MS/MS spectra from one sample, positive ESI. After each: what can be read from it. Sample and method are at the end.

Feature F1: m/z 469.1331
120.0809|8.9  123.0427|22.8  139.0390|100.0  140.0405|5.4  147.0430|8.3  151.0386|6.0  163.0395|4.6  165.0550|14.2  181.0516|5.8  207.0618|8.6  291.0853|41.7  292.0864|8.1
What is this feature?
Fragments with one fitting formula: 139.0390 C7H7O3+, 120.0809 C8H10N+. Formula: undetermined. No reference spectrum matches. Observed at 32 s.

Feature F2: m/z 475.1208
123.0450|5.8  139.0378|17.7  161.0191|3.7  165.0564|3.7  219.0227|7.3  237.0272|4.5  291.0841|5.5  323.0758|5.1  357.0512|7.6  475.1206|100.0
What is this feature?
Tentative composition C21H24NaO11+. A better scan would help confirm this. Observed at 42 s.

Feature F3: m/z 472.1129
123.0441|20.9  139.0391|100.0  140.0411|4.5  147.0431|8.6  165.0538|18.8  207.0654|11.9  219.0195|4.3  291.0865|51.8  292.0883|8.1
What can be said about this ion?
Fragments with one fitting formula: 139.0391 C7H7O3+, 123.0441 C7H7O2+. Formula: undetermined. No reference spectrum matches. Observed at 51 s.

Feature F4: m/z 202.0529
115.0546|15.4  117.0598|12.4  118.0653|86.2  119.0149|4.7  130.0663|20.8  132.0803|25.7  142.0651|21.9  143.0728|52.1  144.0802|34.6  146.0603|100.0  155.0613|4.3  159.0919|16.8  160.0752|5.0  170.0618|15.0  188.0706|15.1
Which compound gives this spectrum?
Formula: undetermined. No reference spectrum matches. Observed at 57 s.

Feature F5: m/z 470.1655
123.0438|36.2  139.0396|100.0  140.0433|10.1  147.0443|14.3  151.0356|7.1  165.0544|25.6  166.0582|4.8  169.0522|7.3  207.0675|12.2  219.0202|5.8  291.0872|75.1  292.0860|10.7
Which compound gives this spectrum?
Tentatively Catechin 7-O-glucopyranoside, OCC1OC(Oc2cc(O)c3c(c2)OC(c2ccc(O)c(O)c2)C(O)C3)C(O)C(O)C1O or a related isomer (C21H24O11, [M+NH4]+). Likely class: Flavonoids. (p = 0.53). Observed at 150 s.
Assigned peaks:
- 291.0872 = C15H15O6+
- 207.0675 = C14H9NO+•
- 165.0544 = C9H9O3+
- 147.0443 = C9H7O2+
- 139.0396 = C7H7O3+
- 123.0438 = C7H7O2+
Structure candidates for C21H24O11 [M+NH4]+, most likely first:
- 0.22 Catechin 7-O-glucopyranoside, OCC1OC(Oc2cc(O)c3c(c2)OC(c2ccc(O)c(O)c2)C(O)C3)C(O)C(O)C1O
- 0.11 Catechin 3-O-glucose, OCC1OC(OC2Cc3c(O)cc(O)cc3OC2c2ccc(O)c(O)c2)C(O)C(O)C1O
- 0.10 Catechin-5-O-glucoside, OCC1OC(Oc2cc(O)cc3c2CC(O)C(c2ccc(O)c(O)c2)O3)C(O)C(O)C1O
- 0.04 Catechin 3'-glucoside, OCC1OC(Oc2cc(C3Oc4cc(O)cc(O)c4CC3O)ccc2O)C(O)C(O)C1O
- 0.04 Catechin 4'-O-glucopyranoside, OCC1OC(Oc2ccc(C3Oc4cc(O)cc(O)c4CC3O)cc2O)C(O)C(O)C1O
- 0.49 not listed

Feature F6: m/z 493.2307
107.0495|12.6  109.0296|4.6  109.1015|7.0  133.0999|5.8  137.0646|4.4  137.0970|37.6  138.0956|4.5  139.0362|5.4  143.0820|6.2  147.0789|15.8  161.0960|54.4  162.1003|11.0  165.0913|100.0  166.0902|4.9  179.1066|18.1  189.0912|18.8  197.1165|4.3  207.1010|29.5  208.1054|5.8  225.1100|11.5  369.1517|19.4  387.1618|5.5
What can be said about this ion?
Fragments with one fitting formula: 165.0913 C10H13O2+, 143.0820 C6H11N2O2+, 109.1015 C8H13+, 107.0495 C7H7O+. Formula: undetermined. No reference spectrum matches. Observed at 231 s.

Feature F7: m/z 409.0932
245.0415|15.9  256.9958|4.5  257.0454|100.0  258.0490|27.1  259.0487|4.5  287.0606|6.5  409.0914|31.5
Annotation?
Formula: undetermined. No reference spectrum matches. Observed at 235 s.

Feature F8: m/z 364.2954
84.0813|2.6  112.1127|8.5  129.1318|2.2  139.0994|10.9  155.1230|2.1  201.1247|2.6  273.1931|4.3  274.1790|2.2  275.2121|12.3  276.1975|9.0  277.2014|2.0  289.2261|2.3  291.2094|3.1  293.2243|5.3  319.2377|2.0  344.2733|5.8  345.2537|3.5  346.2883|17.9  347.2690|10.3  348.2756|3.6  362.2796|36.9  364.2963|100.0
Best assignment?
Mass differences fit NH3 to 347.2690. Fragments with one fitting formula: 84.0813 C5H10N+. Formula: undetermined. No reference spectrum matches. Observed at 267 s.

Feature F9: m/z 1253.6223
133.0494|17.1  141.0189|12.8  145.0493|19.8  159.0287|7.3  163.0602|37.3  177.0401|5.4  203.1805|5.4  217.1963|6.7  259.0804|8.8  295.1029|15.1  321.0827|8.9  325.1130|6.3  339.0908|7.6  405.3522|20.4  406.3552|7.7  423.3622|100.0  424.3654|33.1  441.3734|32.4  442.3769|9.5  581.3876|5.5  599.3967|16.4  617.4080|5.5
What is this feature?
Tentatively CC1(C)CC(OC2OCC(O)C(O)C2OC2OC(CO)C(O)C(O)C2O)C2(C)CCC3(C)C(=CCC4C5(C)CCC(OC6OC(C(=O)O)C(O)C(O)C6OC6OC(CO)C(O)C(O)C6OC6OC(CO)C(O)C(O)C6O)C(C)(CO)C5CCC43C)C2C1 or a related isomer (C59H96O28, [M+H]+). (p = 0.51). Observed at 271 s.
Assigned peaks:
- 441.3734 = C30H49O2+
- 423.3622 = C30H47O+
- 405.3522 = C30H45+
- 325.1130 = C12H21O10+
- 321.0827 = C12H17O10+
- 295.1029 = C11H19O9+
- 259.0804 = C11H15O7+
- 177.0401 = C6H9O6+
- 163.0602 = C6H11O5+
- 159.0287 = C6H7O5+
- 145.0493 = C6H9O4+
- 141.0189 = C6H5O4+
- 133.0494 = C5H9O4+

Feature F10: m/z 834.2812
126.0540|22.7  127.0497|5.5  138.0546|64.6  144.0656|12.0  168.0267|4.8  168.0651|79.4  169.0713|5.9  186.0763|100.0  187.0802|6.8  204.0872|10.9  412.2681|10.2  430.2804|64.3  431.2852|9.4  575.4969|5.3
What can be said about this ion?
Tentatively UDP-3-O-[(3R)-3-hydroxytetradecanoyl]-N-acetyl-glucosamine, CCCCCCCCCCCC(O)CC(=O)OC1C(O)C(CO)OC(OP(=O)(O)OP(=O)(O)OCC2OC(n3ccc(=O)[nH]c3=O)C(O)C2O)C1NC(C)=O or a related isomer (C31H53N3O19P2, [M+H]+). (p = 0.53). Observed at 325 s.
Assigned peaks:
- 412.2681 = C22H38NO6+
- 204.0872 = C8H14NO5+
- 186.0763 = C8H12NO4+
- 168.0651 = C8H10NO3+
- 144.0656 = C6H10NO3+
- 138.0546 = C7H8NO2+
- 127.0497 = C5H7N2O2+
Structure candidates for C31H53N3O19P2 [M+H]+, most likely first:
- 0.53 UDP-3-O-[(3R)-3-hydroxytetradecanoyl]-N-acetyl-glucosamine, CCCCCCCCCCCC(O)CC(=O)OC1C(O)C(CO)OC(OP(=O)(O)OP(=O)(O)OCC2OC(n3ccc(=O)[nH]c3=O)C(O)C2O)C1NC(C)=O
- 0.07 CCCCCCCCCCCC(O)CC(=O)OC1C(O)C(CO)OC(OP(=O)(OCC2OC(n3ccc(=O)[nH]c3=O)C(O)C2O)OP(=O)(O)O)C1NC(C)=O
- 0.40 not listed

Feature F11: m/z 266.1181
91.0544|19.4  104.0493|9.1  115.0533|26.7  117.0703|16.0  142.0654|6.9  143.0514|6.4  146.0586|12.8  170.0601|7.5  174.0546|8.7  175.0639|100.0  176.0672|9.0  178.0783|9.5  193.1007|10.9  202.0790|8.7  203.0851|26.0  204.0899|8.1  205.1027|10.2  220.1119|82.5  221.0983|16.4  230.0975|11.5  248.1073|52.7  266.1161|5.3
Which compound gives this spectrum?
C17H16NO2+; most likely C17H15NO2 as [M+H]+. No structure assigned. (p = 0.94). Observed at 336 s.
Assigned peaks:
- 266.1161 = C17H16NO2+ (precursor)
- 248.1073 = C17H14NO+ (H2O lost)
- 230.0975 = C17H12N+ (2 H2O lost)
- 220.1119 = C16H14N+ (CH2O2 lost)
- 203.0851 = C16H11+ (CH5NO2 lost)
- 193.1007 = C15H13+ (C2H3NO2 lost)
- 174.0546 = C10H8NO2+ (C7H8 lost)
- 170.0601 = C11H8NO+ (C6H8O lost)
- 142.0654 = C10H8N+
- 117.0703 = C9H9+
- 115.0533 = C9H7+
- 104.0493 = C7H6N+
- 91.0544 = C7H7+

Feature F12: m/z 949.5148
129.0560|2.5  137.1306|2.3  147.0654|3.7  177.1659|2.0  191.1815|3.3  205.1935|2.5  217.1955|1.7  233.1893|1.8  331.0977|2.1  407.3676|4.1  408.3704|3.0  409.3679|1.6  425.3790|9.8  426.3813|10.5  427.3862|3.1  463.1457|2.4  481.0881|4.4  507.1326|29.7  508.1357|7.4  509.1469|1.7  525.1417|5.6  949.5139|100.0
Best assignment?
[M+Na]+ of C48H78O17; probably CC1OC(OC2C(OC3C(OC4CCC5(C)C(CCC6(C)C5CC=C5C7CC(C)(C)CC(O)C7(C)CCC56C)C4(C)C)OC(C(=O)O)C(O)C3O)OC(CO)C(O)C2O)C(O)C(O)C1O or a near isomer. (p = 0.74). Observed at 356 s.
Assigned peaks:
- 949.5139 = C48H78NaO17+ (precursor)
- 525.1417 = C18H30NaO16+
- 509.1469 = C18H30NaO15+
- 507.1326 = C18H28NaO15+
- 425.3790 = C30H49O+
- 409.3679 = C26H49O3+
- 407.3676 = C30H47+
- 331.0977 = C21H15O4+
- 233.1893 = C16H25O+
- 217.1955 = C16H25+
- 147.0654 = C6H11O4+
Structure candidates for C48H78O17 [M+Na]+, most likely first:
- 0.14 CC1OC(OC2C(OC3C(OC4CCC5(C)C(CCC6(C)C5CC=C5C7CC(C)(C)CC(O)C7(C)CCC56C)C4(C)C)OC(C(=O)O)C(O)C3O)OC(CO)C(O)C2O)C(O)C(O)C1O
- 0.86 not listed

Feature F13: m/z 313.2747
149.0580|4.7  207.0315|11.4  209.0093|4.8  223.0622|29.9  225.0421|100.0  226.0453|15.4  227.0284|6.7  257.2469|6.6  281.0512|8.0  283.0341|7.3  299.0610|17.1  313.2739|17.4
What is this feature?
Likely siloxane background ion. (p = 0.95). Observed at 397 s.

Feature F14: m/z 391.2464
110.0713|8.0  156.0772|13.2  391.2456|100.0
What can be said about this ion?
Tentative composition C21H36NaO5+. A better scan would help confirm this. (p = 0.86). Observed at 405 s.

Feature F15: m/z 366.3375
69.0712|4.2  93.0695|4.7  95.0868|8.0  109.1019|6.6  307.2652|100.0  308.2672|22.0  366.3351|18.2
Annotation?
Composition C23H44NO2+; not identified further. A better scan would help confirm this. Observed at 448 s.

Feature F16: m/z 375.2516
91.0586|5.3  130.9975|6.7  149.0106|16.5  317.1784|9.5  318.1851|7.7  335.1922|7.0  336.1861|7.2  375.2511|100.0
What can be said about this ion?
Composition C21H36NaO4+; not identified further. This ion alone may not settle the call. Observed at 465 s.

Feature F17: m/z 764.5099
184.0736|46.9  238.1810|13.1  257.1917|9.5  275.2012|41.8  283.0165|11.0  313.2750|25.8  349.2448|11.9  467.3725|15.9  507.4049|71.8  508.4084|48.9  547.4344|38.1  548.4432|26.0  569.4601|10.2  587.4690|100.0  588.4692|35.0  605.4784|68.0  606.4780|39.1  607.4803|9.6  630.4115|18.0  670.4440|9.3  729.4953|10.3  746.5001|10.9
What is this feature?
Mass differences fit H2O to 746.5001. Formula: undetermined. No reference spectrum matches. Observed at 473 s.

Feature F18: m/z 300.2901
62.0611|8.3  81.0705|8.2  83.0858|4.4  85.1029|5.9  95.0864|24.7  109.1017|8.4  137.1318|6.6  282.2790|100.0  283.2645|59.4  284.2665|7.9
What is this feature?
[M+H]+ of C18H37NO2; probably Palmitoylethanolamide, CCCCCCCCCCCCCCCC(=O)NCCO or a near isomer. Likely class: Organonitrogen compounds. (p = 0.74). Observed at 478 s.
Assigned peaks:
- 282.2790 = C18H36NO+ (H2O lost)
- 137.1318 = C10H17+
- 109.1017 = C8H13+
- 95.0864 = C7H11+
- 83.0858 = C6H11+
- 81.0705 = C6H9+
Structure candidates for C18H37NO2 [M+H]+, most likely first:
- 0.74 Palmitoylethanolamide, CCCCCCCCCCCCCCCC(=O)NCCO
- 0.04 2-aminoethyl hexadecanoate, CCCCCCCCCCCCCCCC(=O)OCCN
- 0.22 not listed

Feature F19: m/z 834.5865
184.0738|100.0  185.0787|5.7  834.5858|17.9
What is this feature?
Likely the lipid PC 36:2;O3 (C44H84NO11P, [M+H]+). (p = 0.75). Observed at 512 s.
Assigned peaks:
- 834.5858 = C44H85NO11P+ (precursor)
- 184.0738 = C5H15NO4P+

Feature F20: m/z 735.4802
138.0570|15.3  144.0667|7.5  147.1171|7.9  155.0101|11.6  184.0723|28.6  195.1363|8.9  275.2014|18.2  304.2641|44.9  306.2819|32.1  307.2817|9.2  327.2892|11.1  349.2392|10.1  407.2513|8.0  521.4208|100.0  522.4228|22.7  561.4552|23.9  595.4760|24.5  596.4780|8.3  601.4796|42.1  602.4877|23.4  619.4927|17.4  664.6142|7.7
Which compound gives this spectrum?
Tentative composition C40H67N2O10+. (p = 0.54). Observed at 527 s.
Assigned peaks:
- 619.4927 = C38H67O6+
- 561.4552 = C38H59NO2+•
- 521.4208 = C32H57O5+
- 349.2392 = C24H31NO+•
- 327.2892 = C20H39O3+
- 304.2641 = C20H34NO+
- 275.2014 = C18H27O2+
- 184.0723 = C9H12O4+•
- 147.1171 = C11H15+

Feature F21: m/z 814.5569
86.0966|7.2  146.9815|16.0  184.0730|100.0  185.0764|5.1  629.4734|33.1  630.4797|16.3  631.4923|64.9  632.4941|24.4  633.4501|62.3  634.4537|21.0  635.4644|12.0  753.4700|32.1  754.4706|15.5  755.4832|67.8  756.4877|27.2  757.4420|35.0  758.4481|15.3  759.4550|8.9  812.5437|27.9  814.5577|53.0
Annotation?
A weak lead: PC 36:4;O2, C44H80NO10P, [M+H]+. (p = 0.59). Observed at 542 s.
Assigned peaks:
- 814.5577 = C44H81NO10P+ (precursor)
- 635.4644 = C34H68O8P+
- 631.4923 = C39H67O6+
- 629.4734 = C32H70O9P+
- 184.0730 = C5H15NO4P+
- 86.0966 = C5H12N+

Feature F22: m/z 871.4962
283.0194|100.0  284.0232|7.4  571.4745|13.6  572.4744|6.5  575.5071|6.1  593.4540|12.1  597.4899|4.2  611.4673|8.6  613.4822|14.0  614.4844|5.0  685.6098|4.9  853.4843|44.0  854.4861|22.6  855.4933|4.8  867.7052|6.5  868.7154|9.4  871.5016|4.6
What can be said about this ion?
Likely the lipid PI 34:3;O (C43H77O14P, [M+Na]+). (p = 0.72). Observed at 545 s.
Assigned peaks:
- 871.5016 = C43H77NaO14P+ (precursor)
- 853.4843 = C43H75NaO13P+ (H2O lost)
- 611.4673 = C39H63O5+
- 597.4899 = C39H65O4+
- 283.0194 = C6H13NaO9P+

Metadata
Source given for the study: food metagenome
Instrument: maXis
Extract: ethanol
Material: food and beverage
Method: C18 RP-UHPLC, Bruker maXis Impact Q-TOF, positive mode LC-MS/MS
Dataset: Global Foodomics dataset 3500
Repository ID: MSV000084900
